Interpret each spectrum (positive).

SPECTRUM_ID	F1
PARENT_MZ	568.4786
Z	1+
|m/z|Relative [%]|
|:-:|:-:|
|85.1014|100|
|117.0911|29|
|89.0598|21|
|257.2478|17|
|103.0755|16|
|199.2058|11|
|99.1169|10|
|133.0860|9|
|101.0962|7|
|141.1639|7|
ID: Tentatively CCCCCCCCCCCCOCC(C)OCC(C)OCC(C)OCC(C)OCCOCCOCCO or a related isomer (C30H62O8, [M+NH4]+). Likely class: Organooxygen compounds. (p = 0.51). tR 11.6 min.
Fragment ions: 85.1014: C6H13+; 99.1169: C7H15+; 101.0962: C6H13O+; 103.0755: C5H11O2+; 117.0911: C6H13O2+; 141.1639: C10H21+; 199.2058: C13H27O+; 257.2478: C16H33O2+

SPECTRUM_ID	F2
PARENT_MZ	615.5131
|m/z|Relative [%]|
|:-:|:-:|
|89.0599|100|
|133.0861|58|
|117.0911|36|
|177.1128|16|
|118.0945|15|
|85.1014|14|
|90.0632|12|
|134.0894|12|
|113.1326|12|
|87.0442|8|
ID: Small ions: 117.0911 C6H13O2+, 113.1326 C8H17+, 89.0599 C4H9O2+, 87.0442 C4H7O2+, 85.1014 C6H13+. Commonly read as 89.0599 (polyethylene glycol unit), though other structures fit. No confident formula. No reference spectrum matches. tR 11.6 min.

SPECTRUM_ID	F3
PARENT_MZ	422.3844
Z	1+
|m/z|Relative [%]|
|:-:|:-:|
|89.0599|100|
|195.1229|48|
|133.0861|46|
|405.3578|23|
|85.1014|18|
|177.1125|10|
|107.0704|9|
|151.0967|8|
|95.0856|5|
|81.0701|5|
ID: Tentatively 2-[2-[2-(2-pentadecoxyethoxy)ethoxy]ethoxy]ethanol, CCCCCCCCCCCCCCCOCCOCCOCCOCCO or a related isomer (C23H48O5, [M+NH4]+). Likely class: Organooxygen compounds. (p = 0.54). tR 11.6 min.
Fragment ions: 81.0701: C6H9+; 85.1014: C6H13+; 95.0856: C7H11+; 107.0704: C4H11O3+; 151.0967: C6H15O4+; 195.1229: C8H19O5+; 405.3578: C23H49O5+ (NH3 lost)
Candidates for C23H48O5 [M+NH4]+, with the chance of each: 2-[2-[2-(2-pentadecoxyethoxy)ethoxy]ethoxy]ethanol, CCCCCCCCCCCCCCCOCCOCCOCCOCCO (0.54); something else (0.46)

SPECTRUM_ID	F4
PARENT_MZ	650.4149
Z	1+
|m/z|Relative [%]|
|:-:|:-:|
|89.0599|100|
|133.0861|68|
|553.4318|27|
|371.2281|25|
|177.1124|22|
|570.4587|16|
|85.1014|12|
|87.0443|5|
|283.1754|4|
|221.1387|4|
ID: Tentatively CCCCCCCCCCCCCOCCOCCOCCOCCOCCOCCOCCOCCOS(=O)(=O)O or a related isomer (C29H60O12S, [M+NH4]+). Likely class: Organic sulfuric acids and derivatives. (p = 0.51). tR 11.6 min.
Fragment ions: 85.1014: C6H13+; 87.0443: C4H7O2+; 89.0599: C4H9O2+; 177.1124: C8H17O4+; 221.1387: C10H21O5+; 283.1754: C12H27O7+; 371.2281: C16H35O9+; 553.4318: C29H61O9+ (H3NO3S lost)
Candidates for C29H60O12S [M+NH4]+, with the chance of each: CCCCCCCCCCCCCOCCOCCOCCOCCOCCOCCOCCOCCOS(=O)(=O)O (0.40); something else (0.60)

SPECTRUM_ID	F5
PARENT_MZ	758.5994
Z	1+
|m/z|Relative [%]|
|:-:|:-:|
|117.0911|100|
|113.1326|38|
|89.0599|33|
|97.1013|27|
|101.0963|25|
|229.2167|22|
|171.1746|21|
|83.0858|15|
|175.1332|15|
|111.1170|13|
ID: C39H84NO12+; most likely C39H80O12 as [M+NH4]+. No structure assigned. Likely class: Organooxygen compounds. (p = 0.82). tR 11.7 min.
Fragment ions: 83.0858: C6H11+; 89.0599: C4H9O2+; 97.1013: C7H13+; 101.0963: C6H13O+; 111.1170: C8H15+; 113.1326: C8H17+; 117.0911: C6H13O2+; 171.1746: C11H23O+; 175.1332: C9H19O3+; 229.2167: C14H29O2+
Candidates for C39H80O12 [M+NH4]+, with the chance of each: CCCCCCCCOCC(C)OCC(C)OCC(C)OCC(C)OCC(C)OCC(C)OCC(C)OCC(C)OCC(C)OCCOCCO (in silico) (0.12); something else (0.88)

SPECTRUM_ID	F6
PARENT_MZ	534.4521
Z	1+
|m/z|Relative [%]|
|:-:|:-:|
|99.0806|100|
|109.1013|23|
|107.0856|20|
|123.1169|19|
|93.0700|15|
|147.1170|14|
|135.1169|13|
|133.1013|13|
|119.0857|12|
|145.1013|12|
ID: Tentative composition C33H60NO4+. (p = 0.61). tR 11.7 min.
Fragment ions: 93.0700: C7H9+; 99.0806: C6H11O+; 107.0856: C8H11+; 109.1013: C8H13+; 119.0857: C9H11+; 123.1169: C9H15+; 135.1169: C10H15+; 145.1013: C11H13+; 147.1170: C11H15+

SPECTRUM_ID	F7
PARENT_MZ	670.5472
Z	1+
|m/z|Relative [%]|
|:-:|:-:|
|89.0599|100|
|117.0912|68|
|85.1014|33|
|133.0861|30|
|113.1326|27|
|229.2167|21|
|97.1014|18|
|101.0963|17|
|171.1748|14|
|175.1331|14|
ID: Tentative composition C35H76NO10+. (p = 0.69). tR 11.7 min.
Fragment ions: 85.1014: C6H13+; 97.1014: C7H13+; 101.0963: C6H13O+; 113.1326: C8H17+; 117.0912: C6H13O2+; 171.1748: C11H23O+; 175.1331: C9H19O3+; 229.2167: C14H29O2+
Candidates for C35H72O10 [M+NH4]+, with the chance of each: CCCCCCCCCCCCCOCC(C)OCC(C)OCC(C)OCC(C)OCCOCCOCCOCCOCCO (0.09); CCCCCCCCCCCCCCOCC(C)OCC(C)OCC(C)OCCOCCOCCOCCOCCOCCO (0.04); CCCCCCCCCCCCOCC(C)OCC(C)OCC(C)OCC(C)OCC(C)OCCOCCOCCOCCO (0.03); something else (0.84)

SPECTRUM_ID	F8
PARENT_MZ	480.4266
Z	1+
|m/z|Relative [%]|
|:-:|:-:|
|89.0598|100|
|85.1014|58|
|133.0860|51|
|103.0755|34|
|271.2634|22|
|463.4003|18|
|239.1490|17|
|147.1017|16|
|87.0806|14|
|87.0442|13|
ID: Tentatively 2-[2-[2-[2-(2-hexadecoxyethoxy)ethoxy]ethoxy]ethoxy]ethanol, CCCCCCCCCCCCCCCCOCCOCCOCCOCCOCCO or a related isomer (C26H54O6, [M+NH4]+). Likely class: Organooxygen compounds. (p = 0.52). tR 11.7 min.
Fragment ions: 85.1014: C6H13+; 87.0442: C4H7O2+; 87.0806: C5H11O+; 103.0755: C5H11O2+; 147.1017: C7H15O3+; 239.1490: C10H23O6+; 463.4003: C26H55O6+ (NH3 lost)
Candidates for C26H54O6 [M+NH4]+, with the chance of each: 2-[2-[2-[2-(2-hexadecoxyethoxy)ethoxy]ethoxy]ethoxy]ethanol, CCCCCCCCCCCCCCCCOCCOCCOCCOCCOCCO (0.34); something else (0.66)

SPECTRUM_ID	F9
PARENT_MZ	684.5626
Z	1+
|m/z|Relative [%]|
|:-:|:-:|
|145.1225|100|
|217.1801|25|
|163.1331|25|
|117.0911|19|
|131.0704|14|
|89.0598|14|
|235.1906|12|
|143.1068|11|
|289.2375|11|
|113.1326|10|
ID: Tentative composition C36H78NO10+. (p = 0.59). tR 11.7 min.
Fragment ions: 113.1326: C8H17+; 117.0911: C6H13O2+; 131.0704: C6H11O3+; 143.1068: C8H15O2+; 145.1225: C8H17O2+; 163.1331: C8H19O3+; 217.1801: C12H25O3+; 235.1906: C12H27O4+; 289.2375: C16H33O4+
Candidates for C36H74O10 [M+NH4]+, with the chance of each: OCCCCOCCCCOCCCCOCCCCOCCCCOCCCCOCCCCOCCCCOCCCCO (0.11); something else (0.89)

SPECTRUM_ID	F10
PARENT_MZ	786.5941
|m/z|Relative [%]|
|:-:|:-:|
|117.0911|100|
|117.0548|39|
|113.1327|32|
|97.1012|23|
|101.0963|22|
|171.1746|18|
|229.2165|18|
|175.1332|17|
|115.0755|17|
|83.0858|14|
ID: C40H84NO13+; most likely C40H80O13 as [M+NH4]+. No structure assigned. A better scan would help confirm this. (p = 0.75). tR 11.7 min.
Fragment ions: 83.0858: C6H11+; 97.1012: C7H13+; 101.0963: C6H13O+; 113.1327: C8H17+; 115.0755: C6H11O2+; 117.0548: C5H9O3+; 117.0911: C6H13O2+; 171.1746: C11H23O+; 175.1332: C9H19O3+; 229.2165: C14H29O2+
Candidates for C40H80O13 [M+NH4]+, with the chance of each: CCCCCCCCCCCCCCCCCC(=O)OCCOCCOCCOCCOCCOCCOCCOCCOCCOCCOCCO (0.47); something else (0.53)

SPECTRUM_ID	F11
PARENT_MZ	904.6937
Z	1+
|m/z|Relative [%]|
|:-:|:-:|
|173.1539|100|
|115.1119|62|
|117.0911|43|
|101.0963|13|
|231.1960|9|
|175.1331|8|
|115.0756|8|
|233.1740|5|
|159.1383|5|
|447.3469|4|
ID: Tentative composition C46H98NO15+. Likely class: Organooxygen compounds. (p = 0.66). tR 11.7 min.
Fragment ions: 101.0963: C6H13O+; 115.0756: C6H11O2+; 115.1119: C7H15O+; 117.0911: C6H13O2+; 159.1383: C9H19O2+; 173.1539: C10H21O2+; 175.1331: C9H19O3+; 231.1960: C13H27O3+; 233.1740: C12H25O4+; 447.3469: C28H47O4+
Candidates for C46H94O15 [M+NH4]+, with the chance of each: CCCCOCC(C)OCC(C)OCC(C)OCC(C)OCC(C)OCC(C)OCC(C)OCC(C)OCC(C)OCC(C)OCC(C)OCC(C)OCC(C)OCC(C)O (0.43); CCCCOC(C)COC(C)COC(C)COC(C)COC(C)COC(C)COC(C)COC(C)COC(C)COC(C)COC(C)COC(C)COC(C)COC(C)CO (0.09); something else (0.48)

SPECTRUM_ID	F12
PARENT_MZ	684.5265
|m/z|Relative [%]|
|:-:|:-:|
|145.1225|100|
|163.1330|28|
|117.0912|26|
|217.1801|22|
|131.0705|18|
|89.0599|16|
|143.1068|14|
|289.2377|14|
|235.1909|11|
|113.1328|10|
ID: Small ions: 163.1330 C8H19O3+, 145.1225 C8H17O2+, 143.1068 C8H15O2+, 131.0705 C6H11O3+, 117.0912 C6H13O2+, 113.1328 C8H17+, 89.0599 C4H9O2+. Commonly read as 89.0599 (polyethylene glycol unit), though other structures fit. Ranked ion formulas (unconfirmed): C35H74NO11+ (score 0.34, explains 93%). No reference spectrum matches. tR 11.8 min.

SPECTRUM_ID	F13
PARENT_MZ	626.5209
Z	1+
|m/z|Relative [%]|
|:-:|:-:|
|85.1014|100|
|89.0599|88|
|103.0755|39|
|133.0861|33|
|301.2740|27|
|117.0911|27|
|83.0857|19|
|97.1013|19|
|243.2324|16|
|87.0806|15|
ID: C33H72NO9+; most likely C33H68O9 as [M+NH4]+. No structure assigned. Likely class: Organooxygen compounds. (p = 0.98). tR 11.8 min.
Fragment ions: 83.0857: C6H11+; 85.1014: C6H13+; 87.0806: C5H11O+; 97.1013: C7H13+; 103.0755: C5H11O2+; 117.0911: C6H13O2+; 243.2324: C15H31O2+; 301.2740: C18H37O3+
Candidates for C33H68O9 [M+NH4]+, with the chance of each: CCCCCCCCCCCCOCC(C)OCC(C)OCC(C)OCC(C)OCC(C)OCCOCCOCCO (0.14); something else (0.86)

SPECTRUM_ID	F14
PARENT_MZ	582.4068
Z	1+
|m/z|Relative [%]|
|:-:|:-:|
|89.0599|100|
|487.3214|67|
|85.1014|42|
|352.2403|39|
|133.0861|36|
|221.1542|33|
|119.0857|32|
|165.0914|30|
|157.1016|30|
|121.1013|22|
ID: Small ions: 165.0914 C10H13O2+, 157.1016 C12H13+, 121.1013 C9H13+, 119.0857 C9H11+, 89.0599 C4H9O2+, 85.1014 C6H13+. Commonly read as 89.0599 (polyethylene glycol unit), though other structures fit. No confident formula. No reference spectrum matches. tR 11.8 min.

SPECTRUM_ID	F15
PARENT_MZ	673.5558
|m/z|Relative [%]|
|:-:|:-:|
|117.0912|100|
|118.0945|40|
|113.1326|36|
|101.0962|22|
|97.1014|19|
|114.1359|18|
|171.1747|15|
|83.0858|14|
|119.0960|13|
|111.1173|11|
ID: Small ions: 171.1747 C11H23O+, 117.0912 C6H13O2+, 113.1326 C8H17+, 111.1173 C8H15+, 101.0962 C6H13O+, 97.1014 C7H13+, 83.0858 C6H11+. No confident formula. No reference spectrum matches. tR 11.8 min.

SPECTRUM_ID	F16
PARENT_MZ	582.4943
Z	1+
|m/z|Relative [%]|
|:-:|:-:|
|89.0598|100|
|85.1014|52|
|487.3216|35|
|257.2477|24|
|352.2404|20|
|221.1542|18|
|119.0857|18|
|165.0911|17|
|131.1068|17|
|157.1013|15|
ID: Tentatively CCCCCCCCCCCCCCOCC(C)OCC(C)OCC(C)OCCOCCOCCOCCO or a related isomer (C31H64O8, [M+NH4]+). (p = 0.50). tR 11.8 min.
Fragment ions: 85.1014: C6H13+; 119.0857: C9H11+; 131.1068: C7H15O2+; 157.1013: C12H13+; 165.0911: C10H13O2+; 221.1542: C14H21O2+; 257.2477: C16H33O2+

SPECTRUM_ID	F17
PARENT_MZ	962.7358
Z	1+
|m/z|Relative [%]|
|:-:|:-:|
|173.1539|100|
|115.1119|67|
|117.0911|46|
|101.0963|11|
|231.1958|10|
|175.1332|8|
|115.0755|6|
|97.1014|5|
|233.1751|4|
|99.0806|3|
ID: Tentative composition C49H104NO16+. (p = 0.50). tR 11.9 min.
Fragment ions: 97.1014: C7H13+; 101.0963: C6H13O+; 115.0755: C6H11O2+; 115.1119: C7H15O+; 117.0911: C6H13O2+; 173.1539: C10H21O2+; 175.1332: C9H19O3+; 231.1958: C13H27O3+
Candidates for C49H100O16 [M+NH4]+, with the chance of each: CCCCOCC(C)OCC(C)OCC(C)OCC(C)OCC(C)OCC(C)OCC(C)OCC(C)OCC(C)OCC(C)OCC(C)OCC(C)OCC(C)OCC(C)OCC(C)O (in silico) (0.13); something else (0.87)

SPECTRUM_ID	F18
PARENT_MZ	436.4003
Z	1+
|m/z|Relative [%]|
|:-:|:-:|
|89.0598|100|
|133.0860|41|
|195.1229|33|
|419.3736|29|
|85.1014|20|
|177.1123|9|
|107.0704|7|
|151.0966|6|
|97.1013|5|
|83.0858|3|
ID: Likely 2-[2-[2-(2-hexadecoxyethoxy)ethoxy]ethoxy]ethanol, CCCCCCCCCCCCCCCCOCCOCCOCCOCCO or a close isomer (C24H50O5, [M+NH4]+). Likely class: Organooxygen compounds. (p = 0.73). tR 11.9 min.
Fragment ions: 85.1014: C6H13+; 97.1013: C7H13+; 107.0704: C4H11O3+; 151.0966: C6H15O4+; 195.1229: C8H19O5+; 419.3736: C24H51O5+ (NH3 lost)
Candidates for C24H50O5 [M+NH4]+, with the chance of each: 2-[2-[2-(2-hexadecoxyethoxy)ethoxy]ethoxy]ethanol, CCCCCCCCCCCCCCCCOCCOCCOCCOCCO (0.73); something else (0.27)

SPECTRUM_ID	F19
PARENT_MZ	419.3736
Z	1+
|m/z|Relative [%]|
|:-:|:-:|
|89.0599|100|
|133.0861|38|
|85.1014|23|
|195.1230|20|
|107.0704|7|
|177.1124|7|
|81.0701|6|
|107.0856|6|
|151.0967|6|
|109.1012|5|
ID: Likely 2-[2-[2-(2-hexadecoxyethoxy)ethoxy]ethoxy]ethanol, CCCCCCCCCCCCCCCCOCCOCCOCCOCCO or a close isomer (C24H50O5, [M+H]+). Likely class: Organooxygen compounds. (p = 0.73). tR 11.9 min.
Fragment ions: 81.0701: C6H9+; 85.1014: C6H13+; 107.0704: C4H11O3+; 107.0856: C8H11+; 109.1012: C8H13+; 151.0967: C6H15O4+; 195.1230: C8H19O5+
Candidates for C24H50O5 [M+H]+, with the chance of each: 2-[2-[2-(2-hexadecoxyethoxy)ethoxy]ethoxy]ethanol, CCCCCCCCCCCCCCCCOCCOCCOCCOCCO (0.73); something else (0.27)

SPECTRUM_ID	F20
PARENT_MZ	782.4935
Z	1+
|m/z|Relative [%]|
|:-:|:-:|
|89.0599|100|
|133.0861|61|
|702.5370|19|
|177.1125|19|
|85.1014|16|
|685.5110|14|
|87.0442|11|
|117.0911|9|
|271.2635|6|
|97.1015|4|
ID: Tentatively CCCCCCCCCCCCCOCCOCCOCCOCCOCCOCCOCCOCCOCCOCCOCCOS(=O)(=O)O or a related isomer (C35H72O15S, [M+NH4]+). (p = 0.52). tR 11.9 min.
Fragment ions: 85.1014: C6H13+; 87.0442: C4H7O2+; 89.0599: C4H9O2+; 97.1015: C7H13+; 117.0911: C6H13O2+; 177.1125: C8H17O4+; 271.2635: C17H35O2+; 685.5110: C35H73O12+ (H3NO3S lost)
Candidates for C35H72O15S [M+NH4]+, with the chance of each: CCCCCCCCCCCCCOCCOCCOCCOCCOCCOCCOCCOCCOCCOCCOCCOS(=O)(=O)O (0.52); something else (0.48)

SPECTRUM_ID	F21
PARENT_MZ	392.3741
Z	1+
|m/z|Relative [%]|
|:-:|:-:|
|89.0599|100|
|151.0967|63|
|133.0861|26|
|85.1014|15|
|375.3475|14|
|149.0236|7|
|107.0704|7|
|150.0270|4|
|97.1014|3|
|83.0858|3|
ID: Likely 2-[2-(2-hexadecoxyethoxy)ethoxy]ethanol, CCCCCCCCCCCCCCCCOCCOCCOCCO or a close isomer (C22H46O4, [M+NH4]+). Likely class: Organooxygen compounds. (p = 0.71). tR 11.9 min.
Fragment ions: 85.1014: C6H13+; 107.0704: C4H11O3+; 151.0967: C6H15O4+; 375.3475: C22H47O4+ (NH3 lost)
Candidates for C22H46O4 [M+NH4]+, with the chance of each: 2-[2-(2-hexadecoxyethoxy)ethoxy]ethanol, CCCCCCCCCCCCCCCCOCCOCCOCCO (0.71); something else (0.29)

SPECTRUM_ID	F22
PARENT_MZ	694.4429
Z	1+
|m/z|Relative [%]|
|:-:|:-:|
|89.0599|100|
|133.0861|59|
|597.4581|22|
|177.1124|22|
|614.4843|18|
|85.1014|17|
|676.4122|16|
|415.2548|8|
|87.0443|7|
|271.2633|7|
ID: Tentatively CCCCCCCCCCCCCOCCOCCOCCOCCOCCOCCOCCOCCOCCOS(=O)(=O)O or a related isomer (C31H64O13S, [M+NH4]+). (p = 0.51). tR 11.9 min.
Fragment ions: 85.1014: C6H13+; 87.0443: C4H7O2+; 89.0599: C4H9O2+; 177.1124: C8H17O4+; 271.2633: C17H35O2+; 415.2548: C18H39O10+; 597.4581: C31H65O10+ (H3NO3S lost)
Candidates for C31H64O13S [M+NH4]+, with the chance of each: CCCCCCCCCCCCCOCCOCCOCCOCCOCCOCCOCCOCCOCCOS(=O)(=O)O (0.35); something else (0.65)

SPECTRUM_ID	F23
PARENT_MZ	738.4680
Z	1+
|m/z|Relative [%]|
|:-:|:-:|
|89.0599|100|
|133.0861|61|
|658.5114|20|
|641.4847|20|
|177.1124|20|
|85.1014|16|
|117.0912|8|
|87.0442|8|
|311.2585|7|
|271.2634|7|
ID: Tentatively CCCCCCCCCCCCCOCCOCCOCCOCCOCCOCCOCCOCCOCCOCCOS(=O)(=O)O or a related isomer (C33H68O14S, [M+NH4]+). (p = 0.51). tR 11.9 min.
Fragment ions: 85.1014: C6H13+; 87.0442: C4H7O2+; 89.0599: C4H9O2+; 117.0912: C6H13O2+; 177.1124: C8H17O4+; 271.2634: C17H35O2+; 311.2585: C19H35O3+; 641.4847: C33H69O11+ (H3NO3S lost)
Candidates for C33H68O14S [M+NH4]+, with the chance of each: CCCCCCCCCCCCCOCCOCCOCCOCCOCCOCCOCCOCCOCCOCCOS(=O)(=O)O (0.34); something else (0.66)

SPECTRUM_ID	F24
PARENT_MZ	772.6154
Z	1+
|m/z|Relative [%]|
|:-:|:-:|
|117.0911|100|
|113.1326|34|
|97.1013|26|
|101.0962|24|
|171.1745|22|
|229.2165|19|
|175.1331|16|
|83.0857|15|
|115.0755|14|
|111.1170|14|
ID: C40H86NO12+; most likely C40H82O12 as [M+NH4]+. No structure assigned. Likely class: Organooxygen compounds. (p = 0.79). tR 11.9 min.
Fragment ions: 83.0857: C6H11+; 97.1013: C7H13+; 101.0962: C6H13O+; 111.1170: C8H15+; 113.1326: C8H17+; 115.0755: C6H11O2+; 117.0911: C6H13O2+; 171.1745: C11H23O+; 175.1331: C9H19O3+; 229.2165: C14H29O2+

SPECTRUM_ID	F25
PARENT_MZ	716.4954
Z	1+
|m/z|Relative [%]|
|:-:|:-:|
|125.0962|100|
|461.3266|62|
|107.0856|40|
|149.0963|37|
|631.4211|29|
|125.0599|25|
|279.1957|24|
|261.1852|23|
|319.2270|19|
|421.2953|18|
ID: Tentatively CCC1(C2OC(C3OC(CO)(OC)C(C)CC3C)CC2C)CCC(C2(C)CCC3(CC(O)C(C)C(C(C)C(OC)C(C)C(=O)OC)O3)O2)O1 or a related isomer (C38H66O11, [M+NH4]+). Likely class: Fatty Acyls. (p = 0.52). tR 11.9 min.
Fragment ions: 107.0856: C8H11+; 125.0599: C7H9O2+; 125.0962: C8H13O+; 149.0963: C10H13O+; 261.1852: C17H25O2+; 279.1957: C17H27O3+; 319.2270: C20H31O3+; 421.2953: C25H41O5+; 631.4211: C37H59O8+ (CH11NO3 lost)
Candidates for C38H66O11 [M+NH4]+, with the chance of each: CCC1(C2OC(C3OC(CO)(OC)C(C)CC3C)CC2C)CCC(C2(C)CCC3(CC(O)C(C)C(C(C)C(OC)C(C)C(=O)OC)O3)O2)O1 (0.12); CCOC(=O)C(C)C(OC)C(C)C1OC2(CCC(C)(C3CCC(CC)(C4OC(C5OC(O)(CO)C(C)CC5C)CC4C)O3)O2)CC(O)C1C (in silico) (0.03); something else (0.85)

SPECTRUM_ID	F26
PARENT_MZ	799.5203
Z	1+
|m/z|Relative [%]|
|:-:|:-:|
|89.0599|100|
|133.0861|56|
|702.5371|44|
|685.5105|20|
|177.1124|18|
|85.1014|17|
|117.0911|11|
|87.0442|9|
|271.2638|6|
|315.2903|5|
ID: Small ions: 117.0911 C6H13O2+, 89.0599 C4H9O2+, 87.0442 C4H7O2+, 85.1014 C6H13+. Commonly read as 89.0599 (polyethylene glycol unit), though other structures fit. No confident formula. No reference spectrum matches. tR 12.0 min.

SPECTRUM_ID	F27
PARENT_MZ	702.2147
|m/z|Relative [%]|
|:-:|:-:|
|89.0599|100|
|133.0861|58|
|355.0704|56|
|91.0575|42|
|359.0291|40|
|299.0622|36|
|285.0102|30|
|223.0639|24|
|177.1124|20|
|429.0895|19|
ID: Likely siloxane background ion. A better scan would help confirm this. (p = 0.93). tR 12.0 min.

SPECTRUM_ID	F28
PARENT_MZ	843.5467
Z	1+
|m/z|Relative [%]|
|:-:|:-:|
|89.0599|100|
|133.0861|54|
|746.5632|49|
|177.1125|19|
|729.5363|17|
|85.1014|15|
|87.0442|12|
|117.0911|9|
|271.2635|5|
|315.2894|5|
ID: Tentative composition C37H83N2O16S+. This ion alone may not settle the call. (p = 0.76). tR 12.0 min.
Fragment ions: 85.1014: C6H13+; 87.0442: C4H7O2+; 89.0599: C4H9O2+; 117.0911: C6H13O2+; 177.1125: C8H17O4+; 271.2635: C17H35O2+; 315.2894: C19H39O3+

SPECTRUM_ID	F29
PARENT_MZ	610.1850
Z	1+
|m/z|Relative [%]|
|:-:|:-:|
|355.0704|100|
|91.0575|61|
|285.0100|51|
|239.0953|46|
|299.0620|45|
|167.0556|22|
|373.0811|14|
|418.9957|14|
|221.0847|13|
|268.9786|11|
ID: Likely siloxane background ion. (p = 0.95). tR 12.0 min.

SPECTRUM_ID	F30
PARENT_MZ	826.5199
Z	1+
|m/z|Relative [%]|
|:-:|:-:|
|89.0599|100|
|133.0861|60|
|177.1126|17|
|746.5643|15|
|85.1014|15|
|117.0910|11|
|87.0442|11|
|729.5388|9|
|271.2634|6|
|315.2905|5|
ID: Tentatively CCCCCCCCCCCCCOCCOCCOCCOCCOCCOCCOCCOCCOCCOCCOCCOCCOS(=O)(=O)O or a related isomer (C37H76O16S, [M+NH4]+). (p = 0.53). tR 12.1 min.
Fragment ions: 85.1014: C6H13+; 87.0442: C4H7O2+; 89.0599: C4H9O2+; 117.0910: C6H13O2+; 177.1126: C8H17O4+; 271.2634: C17H35O2+; 315.2905: C19H39O3+; 729.5388: C37H77O13+ (H3NO3S lost)
Candidates for C37H76O16S [M+NH4]+, with the chance of each: CCCCCCCCCCCCCOCCOCCOCCOCCOCCOCCOCCOCCOCCOCCOCCOCCOS(=O)(=O)O (0.53); something else (0.47)

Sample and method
Source given for the study: environmental samples
MS platform: Q Exactive
Study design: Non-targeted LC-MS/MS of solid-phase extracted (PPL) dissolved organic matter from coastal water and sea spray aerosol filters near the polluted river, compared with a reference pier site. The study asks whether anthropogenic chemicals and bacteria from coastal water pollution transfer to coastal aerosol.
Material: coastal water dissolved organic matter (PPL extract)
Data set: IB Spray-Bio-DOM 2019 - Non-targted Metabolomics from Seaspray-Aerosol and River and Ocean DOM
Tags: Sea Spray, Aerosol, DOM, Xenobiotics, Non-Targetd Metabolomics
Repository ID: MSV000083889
